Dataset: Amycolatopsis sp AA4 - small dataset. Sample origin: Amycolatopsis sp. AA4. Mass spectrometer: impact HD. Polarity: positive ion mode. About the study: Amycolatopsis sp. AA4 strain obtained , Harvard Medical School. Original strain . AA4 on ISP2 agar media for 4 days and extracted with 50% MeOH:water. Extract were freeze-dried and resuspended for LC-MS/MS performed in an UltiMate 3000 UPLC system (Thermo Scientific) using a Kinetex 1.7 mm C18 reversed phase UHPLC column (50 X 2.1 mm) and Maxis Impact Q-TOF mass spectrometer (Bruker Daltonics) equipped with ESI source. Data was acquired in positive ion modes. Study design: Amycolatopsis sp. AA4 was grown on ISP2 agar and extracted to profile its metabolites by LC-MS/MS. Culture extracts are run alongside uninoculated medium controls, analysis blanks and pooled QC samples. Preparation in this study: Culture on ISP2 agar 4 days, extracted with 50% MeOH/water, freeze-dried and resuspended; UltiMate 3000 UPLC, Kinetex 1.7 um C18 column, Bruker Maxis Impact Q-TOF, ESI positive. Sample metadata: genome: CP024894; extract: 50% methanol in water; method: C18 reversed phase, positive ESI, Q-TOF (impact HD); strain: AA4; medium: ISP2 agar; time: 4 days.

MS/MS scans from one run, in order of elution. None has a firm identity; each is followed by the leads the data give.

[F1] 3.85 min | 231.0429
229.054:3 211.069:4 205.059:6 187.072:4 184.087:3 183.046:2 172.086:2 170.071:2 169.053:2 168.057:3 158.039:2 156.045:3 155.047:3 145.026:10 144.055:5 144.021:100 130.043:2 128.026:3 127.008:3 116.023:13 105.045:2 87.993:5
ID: Formula candidates: C9H12O5P+ (35% of fragment height).

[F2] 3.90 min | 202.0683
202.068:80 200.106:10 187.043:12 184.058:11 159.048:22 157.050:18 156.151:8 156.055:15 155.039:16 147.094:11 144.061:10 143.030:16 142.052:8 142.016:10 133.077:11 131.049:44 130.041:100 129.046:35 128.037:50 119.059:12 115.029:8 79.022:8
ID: Losses from the precursor: H2O to 184.058.

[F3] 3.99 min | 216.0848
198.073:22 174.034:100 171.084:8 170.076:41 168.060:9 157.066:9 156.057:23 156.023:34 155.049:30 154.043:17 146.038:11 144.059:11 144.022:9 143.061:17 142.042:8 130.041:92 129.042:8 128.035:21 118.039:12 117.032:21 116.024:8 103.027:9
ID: Losses from the precursor: H2O to 198.073. By mass alone: 118.039 C6H4N3+.

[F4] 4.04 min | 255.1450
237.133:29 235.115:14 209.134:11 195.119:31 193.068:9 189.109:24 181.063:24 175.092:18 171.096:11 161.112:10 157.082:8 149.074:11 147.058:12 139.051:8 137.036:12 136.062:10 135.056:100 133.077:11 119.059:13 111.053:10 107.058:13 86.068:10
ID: Losses from the precursor: H2O to 237.133.

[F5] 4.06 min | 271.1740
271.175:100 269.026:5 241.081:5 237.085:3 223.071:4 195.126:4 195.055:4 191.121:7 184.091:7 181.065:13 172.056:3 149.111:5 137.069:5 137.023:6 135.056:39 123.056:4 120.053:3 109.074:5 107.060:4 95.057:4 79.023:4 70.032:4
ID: By mass alone: 107.060 C6H7N2+.

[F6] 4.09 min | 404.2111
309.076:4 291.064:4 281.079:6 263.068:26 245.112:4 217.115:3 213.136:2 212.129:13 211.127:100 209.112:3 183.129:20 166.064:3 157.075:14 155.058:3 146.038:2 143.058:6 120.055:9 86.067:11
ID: By mass alone: 157.075 C10H9N2+, 120.055 C6H6N3+.

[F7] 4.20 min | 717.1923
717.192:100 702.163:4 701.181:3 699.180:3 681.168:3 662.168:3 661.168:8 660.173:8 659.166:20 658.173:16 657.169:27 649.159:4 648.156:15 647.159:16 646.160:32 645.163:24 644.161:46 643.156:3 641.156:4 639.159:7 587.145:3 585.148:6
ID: Losses from the precursor: C2H4O2 to 657.169, C5H8O4 to 585.148.

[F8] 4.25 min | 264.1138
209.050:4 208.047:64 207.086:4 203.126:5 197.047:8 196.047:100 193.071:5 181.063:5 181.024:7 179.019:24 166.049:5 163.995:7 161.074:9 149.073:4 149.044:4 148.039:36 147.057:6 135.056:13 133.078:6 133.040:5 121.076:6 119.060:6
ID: By mass alone: 119.060 C7H7N2+.

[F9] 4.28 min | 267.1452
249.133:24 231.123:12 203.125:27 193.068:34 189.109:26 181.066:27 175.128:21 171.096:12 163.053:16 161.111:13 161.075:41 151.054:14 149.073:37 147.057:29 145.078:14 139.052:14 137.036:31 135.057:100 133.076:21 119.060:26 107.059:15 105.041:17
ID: Losses from the precursor: 2 H2O to 231.123. By mass alone: 133.076 C8H9N2+, 119.060 C7H7N2+.

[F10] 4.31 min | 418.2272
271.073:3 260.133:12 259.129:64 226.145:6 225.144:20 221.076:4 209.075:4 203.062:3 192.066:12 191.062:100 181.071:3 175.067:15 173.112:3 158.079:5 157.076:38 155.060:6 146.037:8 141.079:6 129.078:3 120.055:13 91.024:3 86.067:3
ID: By mass alone: 157.076 C10H9N2+, 120.055 C6H6N3+.

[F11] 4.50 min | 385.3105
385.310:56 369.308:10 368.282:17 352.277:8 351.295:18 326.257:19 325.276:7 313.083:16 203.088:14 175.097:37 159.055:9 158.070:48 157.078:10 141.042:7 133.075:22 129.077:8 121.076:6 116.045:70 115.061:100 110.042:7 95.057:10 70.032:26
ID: Losses from the precursor: NH3 to 368.282. By mass alone: 133.075 C8H9N2+, 121.076 C7H9N2+.

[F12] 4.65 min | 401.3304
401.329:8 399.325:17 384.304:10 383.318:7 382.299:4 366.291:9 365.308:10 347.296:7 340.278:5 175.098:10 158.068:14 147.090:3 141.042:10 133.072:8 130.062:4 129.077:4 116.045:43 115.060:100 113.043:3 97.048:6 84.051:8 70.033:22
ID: Losses from the precursor: NH3 to 384.304, 2 H2O to 365.308.

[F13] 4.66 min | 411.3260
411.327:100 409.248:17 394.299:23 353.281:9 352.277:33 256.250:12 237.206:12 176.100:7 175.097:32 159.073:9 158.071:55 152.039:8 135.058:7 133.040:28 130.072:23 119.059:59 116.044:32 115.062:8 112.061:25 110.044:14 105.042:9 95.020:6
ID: Losses from the precursor: NH3 to 394.299. By mass alone: 158.071 C9H8N3+, 119.059 C7H7N2+.

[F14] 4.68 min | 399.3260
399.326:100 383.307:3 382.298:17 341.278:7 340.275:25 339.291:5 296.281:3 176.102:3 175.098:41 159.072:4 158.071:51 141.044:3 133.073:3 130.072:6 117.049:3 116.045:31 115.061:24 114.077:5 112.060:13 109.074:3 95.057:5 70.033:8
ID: Losses from the precursor: NH3 to 382.298. By mass alone: 158.071 C9H8N3+.

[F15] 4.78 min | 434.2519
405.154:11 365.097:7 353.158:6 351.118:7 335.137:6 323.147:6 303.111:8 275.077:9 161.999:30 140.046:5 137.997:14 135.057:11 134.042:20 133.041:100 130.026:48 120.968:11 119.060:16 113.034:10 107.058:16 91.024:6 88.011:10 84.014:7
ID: By mass alone: 119.060 C7H7N2+, 113.034 C4H5N2O2+.
